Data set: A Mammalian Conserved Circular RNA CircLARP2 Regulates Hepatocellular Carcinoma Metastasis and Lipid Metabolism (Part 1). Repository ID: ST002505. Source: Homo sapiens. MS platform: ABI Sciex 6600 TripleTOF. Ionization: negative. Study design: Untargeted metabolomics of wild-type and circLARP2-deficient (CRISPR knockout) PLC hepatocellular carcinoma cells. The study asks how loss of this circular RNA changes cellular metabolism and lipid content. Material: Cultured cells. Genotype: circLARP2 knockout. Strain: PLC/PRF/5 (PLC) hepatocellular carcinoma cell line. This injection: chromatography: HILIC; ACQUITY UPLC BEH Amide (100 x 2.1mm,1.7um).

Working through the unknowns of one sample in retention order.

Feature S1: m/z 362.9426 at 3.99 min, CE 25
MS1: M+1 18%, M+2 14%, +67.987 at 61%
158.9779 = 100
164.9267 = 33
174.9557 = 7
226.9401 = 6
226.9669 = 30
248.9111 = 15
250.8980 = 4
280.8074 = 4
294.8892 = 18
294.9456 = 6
Reads as inorganic or metal-containing ion.

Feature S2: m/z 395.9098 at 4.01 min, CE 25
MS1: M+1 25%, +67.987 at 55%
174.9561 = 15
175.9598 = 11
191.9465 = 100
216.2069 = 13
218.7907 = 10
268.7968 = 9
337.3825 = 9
Reads as inorganic or metal-containing ion.

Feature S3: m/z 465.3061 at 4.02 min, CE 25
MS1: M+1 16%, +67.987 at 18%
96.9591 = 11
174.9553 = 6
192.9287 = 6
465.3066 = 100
Ion formula probably C27H45O4S-.

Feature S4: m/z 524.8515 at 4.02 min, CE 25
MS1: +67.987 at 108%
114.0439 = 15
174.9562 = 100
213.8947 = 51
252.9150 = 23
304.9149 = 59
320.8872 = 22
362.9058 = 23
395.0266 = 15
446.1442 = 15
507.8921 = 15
Reads as inorganic or metal-containing ion.

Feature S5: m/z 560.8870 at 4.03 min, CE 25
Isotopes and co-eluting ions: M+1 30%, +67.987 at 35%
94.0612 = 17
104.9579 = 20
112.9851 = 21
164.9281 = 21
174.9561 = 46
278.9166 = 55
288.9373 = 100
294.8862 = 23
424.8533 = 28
Reads as inorganic or metal-containing ion.

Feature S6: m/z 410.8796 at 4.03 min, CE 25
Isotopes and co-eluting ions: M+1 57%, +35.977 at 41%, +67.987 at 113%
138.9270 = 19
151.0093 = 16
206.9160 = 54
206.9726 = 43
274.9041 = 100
Reads as inorganic or metal-containing ion.

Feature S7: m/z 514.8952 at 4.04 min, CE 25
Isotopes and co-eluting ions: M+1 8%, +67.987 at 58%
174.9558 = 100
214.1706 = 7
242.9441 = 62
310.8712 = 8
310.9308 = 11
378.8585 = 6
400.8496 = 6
Reads as inorganic or metal-containing ion.

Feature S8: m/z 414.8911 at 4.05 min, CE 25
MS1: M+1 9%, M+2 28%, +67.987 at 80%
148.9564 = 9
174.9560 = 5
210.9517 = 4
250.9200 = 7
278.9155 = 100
Reads as inorganic or metal-containing ion.

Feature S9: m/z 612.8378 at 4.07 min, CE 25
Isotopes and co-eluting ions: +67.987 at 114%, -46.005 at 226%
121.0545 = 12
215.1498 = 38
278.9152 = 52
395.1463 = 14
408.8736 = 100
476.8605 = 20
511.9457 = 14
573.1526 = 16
Reads as inorganic or metal-containing ion.

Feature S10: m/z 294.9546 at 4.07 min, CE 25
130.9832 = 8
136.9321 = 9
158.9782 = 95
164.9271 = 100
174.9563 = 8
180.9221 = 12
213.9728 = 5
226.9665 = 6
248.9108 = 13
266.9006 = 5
Reads as inorganic or metal-containing ion. The spectrum may be mixed.

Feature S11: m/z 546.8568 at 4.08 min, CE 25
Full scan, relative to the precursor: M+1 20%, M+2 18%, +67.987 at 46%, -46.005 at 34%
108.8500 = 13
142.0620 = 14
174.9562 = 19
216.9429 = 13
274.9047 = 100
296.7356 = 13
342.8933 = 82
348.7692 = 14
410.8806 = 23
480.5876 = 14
Reads as inorganic or metal-containing ion.

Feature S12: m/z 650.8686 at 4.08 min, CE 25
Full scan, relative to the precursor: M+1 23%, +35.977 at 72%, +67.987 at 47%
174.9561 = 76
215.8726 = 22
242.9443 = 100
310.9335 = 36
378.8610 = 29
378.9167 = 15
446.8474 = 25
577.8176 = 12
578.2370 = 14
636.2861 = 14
Reads as inorganic or metal-containing ion.

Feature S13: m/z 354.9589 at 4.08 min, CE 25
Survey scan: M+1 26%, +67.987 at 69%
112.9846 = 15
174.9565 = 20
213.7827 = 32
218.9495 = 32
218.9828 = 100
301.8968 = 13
Reads as inorganic or metal-containing ion.

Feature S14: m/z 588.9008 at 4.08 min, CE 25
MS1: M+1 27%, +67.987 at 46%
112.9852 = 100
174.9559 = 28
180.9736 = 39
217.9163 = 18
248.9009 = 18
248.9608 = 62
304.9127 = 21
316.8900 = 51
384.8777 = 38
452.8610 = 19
Reads as inorganic or metal-containing ion.

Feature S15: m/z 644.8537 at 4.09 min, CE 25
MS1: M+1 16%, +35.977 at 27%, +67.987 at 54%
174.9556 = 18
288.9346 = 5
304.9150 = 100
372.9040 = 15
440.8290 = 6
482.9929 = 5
Reads as inorganic or metal-containing ion.

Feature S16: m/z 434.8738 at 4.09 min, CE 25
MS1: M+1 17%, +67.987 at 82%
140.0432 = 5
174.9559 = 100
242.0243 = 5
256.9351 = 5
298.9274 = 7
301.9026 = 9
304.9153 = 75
Reads as inorganic or metal-containing ion.

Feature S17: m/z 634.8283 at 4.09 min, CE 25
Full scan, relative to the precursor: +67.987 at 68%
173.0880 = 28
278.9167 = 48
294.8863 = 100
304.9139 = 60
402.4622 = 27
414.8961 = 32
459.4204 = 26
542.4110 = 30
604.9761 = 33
Reads as inorganic or metal-containing ion.

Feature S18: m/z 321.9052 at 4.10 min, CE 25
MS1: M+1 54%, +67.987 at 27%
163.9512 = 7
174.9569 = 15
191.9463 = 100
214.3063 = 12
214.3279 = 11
Reads as inorganic or metal-containing ion.

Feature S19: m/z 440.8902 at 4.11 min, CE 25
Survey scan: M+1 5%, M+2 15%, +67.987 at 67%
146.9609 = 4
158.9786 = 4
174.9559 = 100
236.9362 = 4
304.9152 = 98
Reads as inorganic or metal-containing ion. This scan alone may not settle the call.

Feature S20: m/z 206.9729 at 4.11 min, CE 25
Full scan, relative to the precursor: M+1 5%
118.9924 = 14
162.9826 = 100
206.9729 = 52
Reads as inorganic or metal-containing ion. This scan alone may not settle the call.

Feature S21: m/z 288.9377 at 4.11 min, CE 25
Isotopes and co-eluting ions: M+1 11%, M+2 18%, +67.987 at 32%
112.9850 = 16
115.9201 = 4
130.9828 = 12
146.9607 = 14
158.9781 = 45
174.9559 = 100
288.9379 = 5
Reads as inorganic or metal-containing ion.

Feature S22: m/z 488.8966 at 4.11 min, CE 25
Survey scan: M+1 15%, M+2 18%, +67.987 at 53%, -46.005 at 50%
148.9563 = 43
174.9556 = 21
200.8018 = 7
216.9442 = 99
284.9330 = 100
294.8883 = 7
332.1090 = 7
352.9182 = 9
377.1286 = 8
Reads as inorganic or metal-containing ion.

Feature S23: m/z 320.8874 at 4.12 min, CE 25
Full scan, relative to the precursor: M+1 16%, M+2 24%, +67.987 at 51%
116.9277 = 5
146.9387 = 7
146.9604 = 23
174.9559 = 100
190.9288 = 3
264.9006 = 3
Reads as inorganic or metal-containing ion.

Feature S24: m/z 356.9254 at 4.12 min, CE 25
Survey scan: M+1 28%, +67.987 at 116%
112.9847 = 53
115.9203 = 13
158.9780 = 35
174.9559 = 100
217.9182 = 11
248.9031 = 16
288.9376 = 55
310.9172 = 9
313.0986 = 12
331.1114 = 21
Reads as inorganic or metal-containing ion.

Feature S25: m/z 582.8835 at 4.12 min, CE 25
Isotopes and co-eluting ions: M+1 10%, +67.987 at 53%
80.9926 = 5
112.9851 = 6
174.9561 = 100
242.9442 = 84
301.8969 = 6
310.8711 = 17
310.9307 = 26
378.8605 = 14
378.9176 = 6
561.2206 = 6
Reads as inorganic or metal-containing ion.

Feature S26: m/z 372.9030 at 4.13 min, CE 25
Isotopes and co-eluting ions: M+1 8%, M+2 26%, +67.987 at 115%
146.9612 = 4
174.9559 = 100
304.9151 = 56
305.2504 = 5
Reads as inorganic or metal-containing ion.

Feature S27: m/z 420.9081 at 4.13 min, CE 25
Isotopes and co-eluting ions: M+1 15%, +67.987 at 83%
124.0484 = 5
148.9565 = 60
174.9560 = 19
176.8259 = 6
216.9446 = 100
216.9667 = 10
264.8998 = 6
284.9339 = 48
Reads as inorganic or metal-containing ion.

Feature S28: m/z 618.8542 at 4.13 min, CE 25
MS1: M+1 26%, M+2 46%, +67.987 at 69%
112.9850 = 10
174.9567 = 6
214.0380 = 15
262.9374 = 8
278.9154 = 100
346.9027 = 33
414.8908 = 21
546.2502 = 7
Reads as inorganic or metal-containing ion.

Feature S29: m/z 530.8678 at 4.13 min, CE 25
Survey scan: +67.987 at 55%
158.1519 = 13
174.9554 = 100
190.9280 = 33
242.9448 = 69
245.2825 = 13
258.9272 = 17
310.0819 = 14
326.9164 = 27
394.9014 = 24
Reads as inorganic or metal-containing ion.

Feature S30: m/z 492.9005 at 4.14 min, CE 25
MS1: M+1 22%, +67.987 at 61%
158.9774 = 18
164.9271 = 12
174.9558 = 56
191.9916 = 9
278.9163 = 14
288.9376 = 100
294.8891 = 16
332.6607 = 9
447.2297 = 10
Reads as inorganic or metal-containing ion.
